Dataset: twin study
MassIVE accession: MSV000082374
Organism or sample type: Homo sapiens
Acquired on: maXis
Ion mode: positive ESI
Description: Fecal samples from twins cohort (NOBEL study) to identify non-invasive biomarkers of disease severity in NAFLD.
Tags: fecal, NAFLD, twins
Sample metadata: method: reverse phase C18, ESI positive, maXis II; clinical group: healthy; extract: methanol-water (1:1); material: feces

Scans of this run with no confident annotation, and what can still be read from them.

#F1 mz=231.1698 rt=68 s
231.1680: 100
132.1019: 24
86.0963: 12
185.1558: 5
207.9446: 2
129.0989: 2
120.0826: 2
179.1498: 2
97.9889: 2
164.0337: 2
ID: Ranked ion formulas (unconfirmed): C11H23N2O3+, score 0.70. Top candidate: [M+H]+ of C11H22N2O3. Assuming C11H23N2O3+: assigned ions: 132.1019 C6H14NO2+, 86.0963 C5H12N+. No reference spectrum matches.

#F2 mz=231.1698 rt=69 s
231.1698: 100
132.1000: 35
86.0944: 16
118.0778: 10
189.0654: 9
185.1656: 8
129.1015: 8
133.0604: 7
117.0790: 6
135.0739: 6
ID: Ion C11H23N2O3+, likely [M+H]+ of C11H22N2O3; structure open.

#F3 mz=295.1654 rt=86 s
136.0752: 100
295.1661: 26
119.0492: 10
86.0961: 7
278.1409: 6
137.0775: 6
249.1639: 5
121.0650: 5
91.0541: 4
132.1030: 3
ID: Tentatively H-Tyr-Leu-OH, CC(C)CC(NC(=O)C(N)Cc1ccc(O)cc1)C(=O)O or a related isomer (C15H22N2O4, [M+H]+). Likely class: Carboxylic acids and derivatives. This scan alone may not settle the call.
Fragment ions: 86.0961: C5H12N+ | 119.0492: C8H7O+ | 121.0650: C8H9O+ | 136.0752: C8H10NO+ | 295.1661: precursor
Structure candidates for C15H22N2O4 [M+H]+, most likely first: 13% H-Tyr-Leu-OH, CC(C)CC(NC(=O)C(N)Cc1ccc(O)cc1)C(=O)O | 8% H-Tyr-Ile-OH, CCC(C)C(NC(=O)C(N)Cc1ccc(O)cc1)C(=O)O | 4% CCCCC(NC(=O)C(N)Cc1ccc(O)cc1)C(=O)O | 75% none of these

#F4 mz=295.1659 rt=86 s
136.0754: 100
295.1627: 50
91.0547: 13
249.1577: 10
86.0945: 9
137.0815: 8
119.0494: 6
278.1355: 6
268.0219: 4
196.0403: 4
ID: Tentatively H-Tyr-Leu-OH, CC(C)CC(NC(=O)C(N)Cc1ccc(O)cc1)C(=O)O or a related isomer (C15H22N2O4, [M+H]+). Likely class: Carboxylic acids and derivatives. This scan alone may not settle the call.
Fragment ions: 91.0547: C7H7+ | 119.0494: C8H7O+ | 136.0754: C8H10NO+ | 295.1627: precursor
Structure candidates for C15H22N2O4 [M+H]+, most likely first: 13% H-Tyr-Leu-OH, CC(C)CC(NC(=O)C(N)Cc1ccc(O)cc1)C(=O)O | 8% H-Tyr-Ile-OH, CCC(C)C(NC(=O)C(N)Cc1ccc(O)cc1)C(=O)O | 4% CCCCC(NC(=O)C(N)Cc1ccc(O)cc1)C(=O)O | 75% none of these

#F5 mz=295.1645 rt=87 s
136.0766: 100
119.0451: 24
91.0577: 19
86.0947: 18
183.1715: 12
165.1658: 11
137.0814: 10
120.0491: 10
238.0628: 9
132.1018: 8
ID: Ion formula C15H23N2O4+; adduct and structure open. This scan alone may not settle the call.

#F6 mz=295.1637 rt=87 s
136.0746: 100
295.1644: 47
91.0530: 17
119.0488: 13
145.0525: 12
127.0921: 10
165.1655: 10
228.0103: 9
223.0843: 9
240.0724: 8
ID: Tentatively H-Tyr-Leu-OH, CC(C)CC(NC(=O)C(N)Cc1ccc(O)cc1)C(=O)O or a related isomer (C15H22N2O4, [M+H]+). Likely class: Carboxylic acids and derivatives. This scan alone may not settle the call.
Fragment ions: 119.0488: C8H7O+ | 136.0746: C8H10NO+ | 145.0525: C9H7NO+• | 295.1644: precursor
Structure candidates for C15H22N2O4 [M+H]+, most likely first: 20% H-Tyr-Leu-OH, CC(C)CC(NC(=O)C(N)Cc1ccc(O)cc1)C(=O)O | 4% CCCCC(NC(=O)C(N)Cc1ccc(O)cc1)C(=O)O | 4% H-Tyr-Ile-OH, CCC(C)C(NC(=O)C(N)Cc1ccc(O)cc1)C(=O)O | 72% none of these

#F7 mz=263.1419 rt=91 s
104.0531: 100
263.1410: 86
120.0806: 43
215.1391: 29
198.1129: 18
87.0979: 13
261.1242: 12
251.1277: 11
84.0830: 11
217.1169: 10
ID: Tentatively Met-Leu, CSCCC(N)C(=O)NC(CC(C)C)C(=O)O or a related isomer (C11H22N2O3S, [M+H]+). Likely class: Carboxylic acids and derivatives.
Fragment ions: 104.0531: C4H10NS+ | 120.0806: C8H10N+ | 198.1129: C10H16NO3+ (CH7NS lost) | 215.1391: C10H19N2O3+ (CH4S lost) | 263.1410: precursor
Structure candidates for C11H22N2O3S [M+H]+, most likely first: 30% methionylisoleucine, CCC(C)C(NC(=O)C(N)CCSC)C(=O)O | 9% Met-Leu, CSCCC(N)C(=O)NC(CC(C)C)C(=O)O | 61% none of these

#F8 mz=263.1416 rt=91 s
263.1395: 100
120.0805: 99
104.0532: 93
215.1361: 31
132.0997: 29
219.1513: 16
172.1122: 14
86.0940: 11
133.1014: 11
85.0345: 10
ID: Losses from the precursor: CO2 to 219.1513. No confident formula. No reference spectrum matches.

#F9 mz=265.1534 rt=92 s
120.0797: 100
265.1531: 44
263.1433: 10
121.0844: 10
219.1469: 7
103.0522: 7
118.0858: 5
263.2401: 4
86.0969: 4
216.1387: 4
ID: Tentatively Phenylalanylvaline, CC(C)C(NC(=O)C(N)Cc1ccccc1)C(=O)O or a related isomer (C14H20N2O3, [M+H]+). This scan alone may not settle the call.
Fragment ions: 118.0858: C5H12NO2+ | 120.0797: C8H10N+ | 265.1531: precursor
Structure candidates for C14H20N2O3 [M+H]+, most likely first: 31% Phenylalanylvaline, CC(C)C(NC(=O)C(N)Cc1ccccc1)C(=O)O | 69% none of these

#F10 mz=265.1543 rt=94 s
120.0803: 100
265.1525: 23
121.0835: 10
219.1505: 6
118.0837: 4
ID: Ion C14H21N2O3+, likely [M+H]+ of C14H20N2O3; structure open. This scan alone may not settle the call.
Fragment ions: 120.0803: C8H10N+ | 265.1525: precursor

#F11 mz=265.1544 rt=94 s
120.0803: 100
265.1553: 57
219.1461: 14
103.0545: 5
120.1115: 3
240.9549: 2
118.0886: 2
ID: Tentatively Phenylalanylvaline, CC(C)C(NC(=O)C(N)Cc1ccccc1)C(=O)O or a related isomer (C14H20N2O3, [M+H]+). This scan alone may not settle the call.
Fragment ions: 103.0545: C8H7+ | 120.0803: C8H10N+ | 265.1553: precursor
Structure candidates for C14H20N2O3 [M+H]+, most likely first: 20% Phenylalanylvaline, CC(C)C(NC(=O)C(N)Cc1ccccc1)C(=O)O | 80% none of these

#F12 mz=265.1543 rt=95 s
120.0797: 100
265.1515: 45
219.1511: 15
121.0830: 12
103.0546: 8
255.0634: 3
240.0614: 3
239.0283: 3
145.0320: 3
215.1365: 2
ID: Tentatively Phenylalanylvaline, CC(C)C(NC(=O)C(N)Cc1ccccc1)C(=O)O or a related isomer (C14H20N2O3, [M+H]+). This scan alone may not settle the call.
Fragment ions: 103.0546: C8H7+ | 120.0797: C8H10N+ | 265.1515: precursor
Structure candidates for C14H20N2O3 [M+H]+, most likely first: 20% Phenylalanylvaline, CC(C)C(NC(=O)C(N)Cc1ccccc1)C(=O)O | 80% none of these

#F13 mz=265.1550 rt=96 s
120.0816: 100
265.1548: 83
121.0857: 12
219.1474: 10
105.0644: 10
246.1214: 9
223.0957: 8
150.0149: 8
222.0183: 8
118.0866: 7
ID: Ion formula C14H21N2O3+; adduct and structure open. This scan alone may not settle the call.

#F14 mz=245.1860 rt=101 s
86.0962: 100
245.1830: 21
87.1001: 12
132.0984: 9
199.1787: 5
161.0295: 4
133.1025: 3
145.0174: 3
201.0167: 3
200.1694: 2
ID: Ion C12H25N2O3+, likely [M+H]+ of C12H24N2O3; structure open. Likely class: Carboxylic acids and derivatives. This scan alone may not settle the call.
Fragment ions: 86.0962: C5H12N+ | 245.1830: precursor
Structure candidates for C12H24N2O3 [M+H]+, most likely first: 25% Leucylleucine, CC(C)CC(N)C(=O)NC(CC(C)C)C(=O)O | 10% H-Leu-Ile-OH, CCC(C)C(NC(=O)C(N)CC(C)C)C(=O)O | 5% H-Ile-Leu-OH, CCC(C)C(N)C(=O)NC(CC(C)C)C(=O)O | 60% none of these

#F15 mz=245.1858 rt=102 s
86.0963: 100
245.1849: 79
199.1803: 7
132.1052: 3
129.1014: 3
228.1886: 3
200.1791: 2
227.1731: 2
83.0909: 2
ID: Ion C12H25N2O3+, likely [M+H]+ of C12H24N2O3; structure open. Likely class: Carboxylic acids and derivatives. This scan alone may not settle the call.
Fragment ions: 86.0963: C5H12N+ | 199.1803: C11H23N2O+ (CH2O2 lost) | 245.1849: precursor
Structure candidates for C12H24N2O3 [M+H]+, most likely first: 20% Leucylleucine, CC(C)CC(N)C(=O)NC(CC(C)C)C(=O)O | 9% H-Leu-Ile-OH, CCC(C)C(NC(=O)C(N)CC(C)C)C(=O)O | 71% none of these

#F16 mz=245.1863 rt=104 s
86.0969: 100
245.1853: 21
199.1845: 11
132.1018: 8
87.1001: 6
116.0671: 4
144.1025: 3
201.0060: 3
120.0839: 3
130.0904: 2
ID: Ion C12H25N2O3+, likely [M+H]+ of C12H24N2O3; structure open. Likely class: Carboxylic acids and derivatives. This scan alone may not settle the call.
Fragment ions: 86.0969: C5H12N+ | 132.1018: C6H14NO2+ | 245.1853: precursor
Structure candidates for C12H24N2O3 [M+H]+, most likely first: 6% H-Leu-Ile-OH, CCC(C)C(NC(=O)C(N)CC(C)C)C(=O)O | 4% Leucylleucine, CC(C)CC(N)C(=O)NC(CC(C)C)C(=O)O | 90% none of these

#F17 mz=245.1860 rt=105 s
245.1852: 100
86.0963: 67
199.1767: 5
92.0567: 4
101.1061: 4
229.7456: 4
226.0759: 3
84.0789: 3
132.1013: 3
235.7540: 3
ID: Ion C12H25N2O3+, likely [M+H]+ of C12H24N2O3; structure open. Likely class: Carboxylic acids and derivatives.
Fragment ions: 86.0963: C5H12N+ | 101.1061: C5H13N2+ | 132.1013: C6H14NO2+ | 245.1852: precursor
Structure candidates for C12H24N2O3 [M+H]+, most likely first: 7% H-Leu-Ile-OH, CCC(C)C(NC(=O)C(N)CC(C)C)C(=O)O | 5% Leucylleucine, CC(C)CC(N)C(=O)NC(CC(C)C)C(=O)O | 88% none of these

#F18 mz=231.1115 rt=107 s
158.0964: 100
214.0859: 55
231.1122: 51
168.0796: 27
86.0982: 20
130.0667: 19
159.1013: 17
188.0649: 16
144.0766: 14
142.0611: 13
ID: [M+H]+ of C13H14N2O2, probably Tetrahydroharman-3-carboxylic acid, CC1NC(C(=O)O)Cc2c1[nH]c1ccccc21. Likely class: Harmala alkaloids. This scan alone may not settle the call.
Fragment ions: 158.0964: C11H12N+ (C2H3NO2 lost) | 168.0796: C12H10N+ (CH5NO2 lost) | 214.0859: C13H12NO2+ (NH3 lost) | 231.1122: precursor
Structure candidates for C13H14N2O2 [M+H]+, most likely first: 77% Tetrahydroharman-3-carboxylic acid, CC1NC(C(=O)O)Cc2c1[nH]c1ccccc21 | 23% none of these

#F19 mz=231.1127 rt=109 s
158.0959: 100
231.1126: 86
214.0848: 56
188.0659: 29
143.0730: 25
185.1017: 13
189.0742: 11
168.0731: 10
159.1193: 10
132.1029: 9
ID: Ion C13H15N2O2+, likely [M+H]+ of C13H14N2O2; structure open.
Fragment ions: 143.0730: C10H9N+• | 158.0959: C11H12N+ (C2H3NO2 lost) | 214.0848: C13H12NO2+ (NH3 lost) | 231.1126: precursor
Structure candidates for C13H14N2O2 [M+H]+, most likely first: 14% Tetrahydroharman-3-carboxylic acid, CC1NC(C(=O)O)Cc2c1[nH]c1ccccc21 | 3% N-[2-(2-methyl-1H-indol-3-yl)ethyl]-2-oxoacetamide, Cc1[nH]c2ccccc2c1CCNC(=O)C=O | 83% none of these

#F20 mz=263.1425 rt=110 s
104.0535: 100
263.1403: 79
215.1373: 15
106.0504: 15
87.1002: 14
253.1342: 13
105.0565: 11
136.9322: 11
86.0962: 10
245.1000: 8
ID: Tentative composition C11H23N2O3S+. Likely class: Carboxylic acids and derivatives.
Fragment ions: 86.0962: C5H12N+ | 104.0535: C4H10NS+ | 106.0504: C3H8NO3+ | 263.1403: precursor
Structure candidates for C11H22N2O3S [M+H]+, most likely first: 13% methionylisoleucine, CCC(C)C(NC(=O)C(N)CCSC)C(=O)O | 4% Met-Leu, CSCCC(N)C(=O)NC(CC(C)C)C(=O)O | 83% none of these

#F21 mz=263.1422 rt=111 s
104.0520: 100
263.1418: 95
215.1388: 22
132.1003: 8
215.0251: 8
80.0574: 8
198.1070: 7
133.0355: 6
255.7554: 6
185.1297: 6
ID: Ion C11H23N2O3S+, likely [M+H]+ of C11H22N2O3S; structure open. Likely class: Carboxylic acids and derivatives.
Fragment ions: 104.0520: C4H10NS+ | 215.1388: C10H19N2O3+ (CH4S lost) | 263.1418: precursor
Structure candidates for C11H22N2O3S [M+H]+, most likely first: 30% methionylisoleucine, CCC(C)C(NC(=O)C(N)CCSC)C(=O)O | 21% Met-Leu, CSCCC(N)C(=O)NC(CC(C)C)C(=O)O | 49% none of these

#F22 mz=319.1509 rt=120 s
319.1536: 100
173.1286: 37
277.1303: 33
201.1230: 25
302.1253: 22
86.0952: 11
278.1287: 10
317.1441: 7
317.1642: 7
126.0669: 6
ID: Losses from the precursor: NH3 to 302.1253. No confident formula. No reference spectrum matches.

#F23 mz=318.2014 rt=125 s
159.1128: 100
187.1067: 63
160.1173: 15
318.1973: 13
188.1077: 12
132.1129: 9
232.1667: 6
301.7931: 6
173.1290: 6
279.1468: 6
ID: Ion C14H28N3O5+, likely [M+H]+ of C14H27N3O5; structure open. This scan alone may not settle the call.
Fragment ions: 132.1129: C5H14N3O+ | 159.1128: C7H15N2O2+ | 173.1290: C8H17N2O2+ | 187.1067: C8H15N2O3+
Structure candidates for C14H27N3O5 [M+H]+, most likely first: 16% Ser-Val-Ile, CCC(C)C(NC(=O)C(NC(=O)C(N)CO)C(C)C)C(=O)O | 9% Ser-Ile-Val, CCC(C)C(NC(=O)C(N)CO)C(=O)NC(C(=O)O)C(C)C | 8% Ser-Leu-Val, CC(C)CC(NC(=O)C(N)CO)C(=O)NC(C(=O)O)C(C)C | 6% Ser-Val-Leu, CC(C)CC(NC(=O)C(NC(=O)C(N)CO)C(C)C)C(=O)O | 6% Leu-Ser-Val, CC(C)CC(N)C(=O)NC(CO)C(=O)NC(C(=O)O)C(C)C | 55% none of these

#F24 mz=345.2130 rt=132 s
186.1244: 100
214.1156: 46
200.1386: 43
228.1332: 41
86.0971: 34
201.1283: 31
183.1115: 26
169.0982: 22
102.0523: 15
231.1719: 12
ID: Tentative composition C15H29N4O5+. This scan alone may not settle the call.
Fragment ions: 86.0971: C5H12N+ | 183.1115: C9H15N2O2+ | 200.1386: C9H18N3O2+ | 228.1332: C10H18N3O3+ | 231.1719: C14H21N3+•
Structure candidates for C15H28N4O5 [M+H]+, most likely first: 4% Asn-Ile-Val, CCC(C)C(NC(=O)C(N)CC(N)=O)C(=O)NC(C(=O)O)C(C)C | 4% Val-Asn-Ile, CCC(C)C(NC(=O)C(CC(N)=O)NC(=O)C(N)C(C)C)C(=O)O | 3% COC(=O)C(C)(C)NC(=O)C(CC(C)C)NC(=O)CNC(=O)CN | 3% Asn-Val-Ile, CCC(C)C(NC(=O)C(NC(=O)C(N)CC(N)=O)C(C)C)C(=O)O | 86% none of these

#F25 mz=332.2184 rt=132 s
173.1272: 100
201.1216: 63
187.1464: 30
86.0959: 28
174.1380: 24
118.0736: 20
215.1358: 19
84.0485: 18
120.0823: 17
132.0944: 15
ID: Ion formula C15H30N3O5+; adduct and structure open. This scan alone may not settle the call.

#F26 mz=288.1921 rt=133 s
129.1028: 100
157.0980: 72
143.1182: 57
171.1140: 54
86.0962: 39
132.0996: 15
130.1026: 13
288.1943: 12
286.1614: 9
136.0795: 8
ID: Ion C13H26N3O4+, likely [M+H]+ of C13H25N3O4; structure open. This scan alone may not settle the call.
Fragment ions: 86.0962: C5H12N+ | 129.1028: C6H13N2O+ | 143.1182: C7H15N2O+ | 288.1943: precursor
Structure candidates for C13H25N3O4 [M+H]+, most likely first: 14% Gly-Val-Ile, CCC(C)C(NC(=O)C(NC(=O)CN)C(C)C)C(=O)O | 9% Gly-Val-Leu, CC(C)CC(NC(=O)C(NC(=O)CN)C(C)C)C(=O)O | 77% none of these

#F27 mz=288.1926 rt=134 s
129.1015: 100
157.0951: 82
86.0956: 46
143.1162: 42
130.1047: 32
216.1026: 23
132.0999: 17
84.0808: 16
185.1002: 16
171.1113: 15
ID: Tentative composition C13H26N3O4+. This scan alone may not settle the call. Some main peaks are unassigned, so the spectrum may be mixed.

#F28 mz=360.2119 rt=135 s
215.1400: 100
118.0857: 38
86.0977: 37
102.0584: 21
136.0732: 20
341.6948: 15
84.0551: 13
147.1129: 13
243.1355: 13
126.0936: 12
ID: Tentative composition C16H30N3O6+.

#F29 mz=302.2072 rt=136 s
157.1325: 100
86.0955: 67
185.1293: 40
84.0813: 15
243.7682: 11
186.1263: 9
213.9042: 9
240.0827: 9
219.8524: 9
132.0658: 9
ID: Ion C14H28N3O4+, likely [M+H]+ of C14H27N3O4; structure open. This scan alone may not settle the call.
Fragment ions: 84.0813: C5H10N+ | 86.0955: C5H12N+ | 132.0658: C5H10NO3+ | 157.1325: C8H17N2O+
Structure candidates for C14H27N3O4 [M+H]+, most likely first: 28% Ala-Ile-Val, CCC(C)C(NC(=O)C(C)N)C(=O)NC(C(=O)O)C(C)C | 14% Ile-Ala-Val, CCC(C)C(N)C(=O)NC(C)C(=O)NC(C(=O)O)C(C)C | 9% Leu-Ala-Val, CC(C)CC(N)C(=O)NC(C)C(=O)NC(C(=O)O)C(C)C | 7% Ala-Leu-Val, CC(C)CC(NC(=O)C(C)N)C(=O)NC(C(=O)O)C(C)C | 42% none of these

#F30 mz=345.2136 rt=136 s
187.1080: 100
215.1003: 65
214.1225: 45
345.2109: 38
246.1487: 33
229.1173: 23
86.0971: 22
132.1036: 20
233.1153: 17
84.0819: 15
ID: Tentative composition C15H29N4O5+. This scan alone may not settle the call.
Fragment ions: 86.0971: C5H12N+ | 187.1080: C8H15N2O3+ | 214.1225: C14H16NO+ | 229.1173: C10H17N2O4+ | 233.1153: C12H15N3O2+• | 345.2109: precursor
Structure candidates for C15H28N4O5 [M+H]+, most likely first: 4% Asn-Ile-Val, CCC(C)C(NC(=O)C(N)CC(N)=O)C(=O)NC(C(=O)O)C(C)C | 4% Val-Asn-Ile, CCC(C)C(NC(=O)C(CC(N)=O)NC(=O)C(N)C(C)C)C(=O)O | 3% COC(=O)C(C)(C)NC(=O)C(CC(C)C)NC(=O)CNC(=O)CN | 3% Asn-Val-Ile, CCC(C)C(NC(=O)C(NC(=O)C(N)CC(N)=O)C(C)C)C(=O)O | 86% none of these
